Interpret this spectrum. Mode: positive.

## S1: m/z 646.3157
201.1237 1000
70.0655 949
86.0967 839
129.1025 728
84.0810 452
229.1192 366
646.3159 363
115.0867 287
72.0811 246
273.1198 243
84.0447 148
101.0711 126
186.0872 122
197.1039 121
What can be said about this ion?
Low-mass fragments fit 115.0867 C5H11N2O+, 101.0711 C4H9N2O+, 86.0967 C5H12N+, 84.0810 C5H10N+, 84.0447 C4H6NO+, 72.0811 C4H10N+, 70.0655 C4H8N+. Commonly read as 86.0967 (leucine or isoleucine immonium), 84.0810 (lysine or pipecolate immonium), 70.0655 (proline immonium), though other structures fit. Formula candidates: C24H48N5O15+ (97% of fragment height). tR 25 s.

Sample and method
Organism or sample type: Mus musculus
Acquired on: Q Exactive
Material: duodenum
Extract: methanol-water (1:1)
Method: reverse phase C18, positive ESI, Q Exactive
Study: ABX 3D Mouse Plates 1-16
Tags: 3DMouse
